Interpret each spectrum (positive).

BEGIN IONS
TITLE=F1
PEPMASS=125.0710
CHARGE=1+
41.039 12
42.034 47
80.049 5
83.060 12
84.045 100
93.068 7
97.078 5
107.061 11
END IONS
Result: Best ion formula, uncertain: C6H9N2O+. This spectrum alone may not be enough to confirm it. Confidence 0.71. Elutes at 19.7 min.
Peak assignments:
41.039 C3H5+ (C3H4N2O lost)
42.034 C2H4N+ (C4H5NO lost)
80.049 C5H6N+ (CH3NO lost)
83.060 C4H7N2+ (C2H2O lost)
84.045 C4H6NO+ (C2H3N lost)
107.061 C6H7N2+ (H2O lost)

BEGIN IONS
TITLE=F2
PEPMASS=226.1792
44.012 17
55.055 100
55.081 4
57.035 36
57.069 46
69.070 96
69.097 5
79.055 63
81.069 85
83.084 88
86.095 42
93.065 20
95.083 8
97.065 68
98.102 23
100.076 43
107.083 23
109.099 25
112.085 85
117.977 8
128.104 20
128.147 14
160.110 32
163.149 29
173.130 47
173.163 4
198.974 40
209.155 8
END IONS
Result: Best ion formula, uncertain: C13H24NO2+. Elutes at 20.1 min.

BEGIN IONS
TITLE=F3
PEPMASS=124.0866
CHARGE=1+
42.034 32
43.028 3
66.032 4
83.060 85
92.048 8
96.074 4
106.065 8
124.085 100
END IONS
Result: Tentative formulas, best first: C6H10N3+ 0.60. Under C6H10N3+: peaks explained: 83.060 C4H7N2+, 42.034 C2H4N+. Elutes at 20.2 min.

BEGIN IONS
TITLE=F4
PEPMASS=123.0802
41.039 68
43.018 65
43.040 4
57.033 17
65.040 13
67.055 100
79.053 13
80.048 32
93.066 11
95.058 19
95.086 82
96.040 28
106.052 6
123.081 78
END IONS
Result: C8H11O+; most likely C8H10O as [M+H]+. No structure assigned. Confidence 0.85. Elutes at 20.3 min.
Peak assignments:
41.039 C3H5+ (C5H6O lost)
43.018 C2H3O+ (C6H8 lost)
57.033 C3H5O+ (C5H6 lost)
67.055 C5H7+ (C3H4O lost)
95.086 C7H11+ (CO lost)
123.081 precursor
Candidates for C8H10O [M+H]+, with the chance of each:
3-cyclopent-2-en-1-ylprop-2-enal, O=CC=CC1C=CCC1 13%
2-propa-1,2-dienylcyclopentan-1-one, C=C=CC1CCCC1=O 8%
2-ethylidenehexa-3,4-dienal, CC=C=CC(C=O)=CC 6%
not listed 73%

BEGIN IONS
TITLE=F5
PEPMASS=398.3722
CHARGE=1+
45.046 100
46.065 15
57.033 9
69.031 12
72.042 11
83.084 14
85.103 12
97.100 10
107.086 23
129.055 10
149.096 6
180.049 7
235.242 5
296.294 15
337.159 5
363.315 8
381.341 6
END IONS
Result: Small ions: 107.086 C8H11+, 57.033 C3H5O+, 46.065 C2H8N+. Tentative formulas, best first: C23H48N3O2+ 0.13. Elutes at 20.7 min.

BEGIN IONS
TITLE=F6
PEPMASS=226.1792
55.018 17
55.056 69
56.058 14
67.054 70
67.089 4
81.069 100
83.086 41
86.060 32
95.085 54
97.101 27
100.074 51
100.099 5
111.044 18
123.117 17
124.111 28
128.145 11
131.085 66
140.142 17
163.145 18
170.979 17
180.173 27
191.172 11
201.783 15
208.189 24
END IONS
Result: C13H24NO2+; most likely C13H23NO2 as [M+H]+. No structure assigned. Confidence 0.82. Elutes at 20.9 min.
Peak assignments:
55.018 C3H3O+ (C10H21NO lost)
67.054 C5H7+ (C8H17NO2 lost)
81.069 C6H9+ (C7H15NO2 lost)
83.086 C6H11+ (C7H13NO2 lost)
86.060 C4H8NO+ (C9H16O lost)
95.085 C7H11+ (C6H13NO2 lost)
97.101 C7H13+ (C6H11NO2 lost)
111.044 C6H7O2+ (C7H17N lost)
123.117 C9H15+ (C4H9NO2 lost)
124.111 C8H14N+ (C5H10O2 lost)
131.085 C10H11+ (C3H13NO2 lost)
Candidates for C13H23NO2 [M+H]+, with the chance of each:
2-methyl-N-(8-oxononyl)prop-2-enamide, C=C(C)C(=O)NCCCCCCCC(C)=O 21%
N-(2-methylprop-2-enoyl)nonanamide, C=C(C)C(=O)NC(=O)CCCCCCCC 6%
not listed 73%

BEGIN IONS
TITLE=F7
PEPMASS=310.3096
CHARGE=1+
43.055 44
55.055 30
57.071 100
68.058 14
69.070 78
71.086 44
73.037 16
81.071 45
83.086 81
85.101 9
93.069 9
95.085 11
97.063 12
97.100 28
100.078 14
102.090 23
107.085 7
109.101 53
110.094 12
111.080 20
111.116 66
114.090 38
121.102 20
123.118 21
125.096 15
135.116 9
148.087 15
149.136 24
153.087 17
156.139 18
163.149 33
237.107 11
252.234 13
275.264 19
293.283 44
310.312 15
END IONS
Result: The ion is C20H40NO+. Confidence 0.99. Elutes at 21.1 min.
Peak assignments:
43.055 C3H7+
55.055 C4H7+
57.071 C4H9+
69.070 C5H9+
71.086 C5H11+
83.086 C6H11+
85.101 C6H13+
93.069 C7H9+
95.085 C7H11+
102.090 C5H12NO+
107.085 C8H11+
109.101 C8H13+
111.080 C7H11O+ (C13H29N lost)
111.116 C8H15+ (C12H25NO lost)
114.090 C6H12NO+ (C14H28 lost)
121.102 C9H13+ (C11H27NO lost)
123.118 C9H15+ (C11H25NO lost)
125.096 C8H13O+ (C12H27N lost)
135.116 C10H15+ (C10H25NO lost)
156.139 C9H18NO+ (C11H22 lost)
163.149 C12H19+ (C8H21NO lost)
293.283 C20H37O+ (NH3 lost)
310.312 precursor

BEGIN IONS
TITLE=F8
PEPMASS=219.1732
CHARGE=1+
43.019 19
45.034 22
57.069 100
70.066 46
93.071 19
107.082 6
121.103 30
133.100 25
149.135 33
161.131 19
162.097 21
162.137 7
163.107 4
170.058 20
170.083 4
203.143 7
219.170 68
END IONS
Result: Small ions: 57.069 C4H9+, 45.034 C2H5O+, 43.019 C2H3O+. Elutes at 21.2 min.

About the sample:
Organism: Homo sapiens
Mass spectrometer: 6545 Q-TOF LC/MS
Study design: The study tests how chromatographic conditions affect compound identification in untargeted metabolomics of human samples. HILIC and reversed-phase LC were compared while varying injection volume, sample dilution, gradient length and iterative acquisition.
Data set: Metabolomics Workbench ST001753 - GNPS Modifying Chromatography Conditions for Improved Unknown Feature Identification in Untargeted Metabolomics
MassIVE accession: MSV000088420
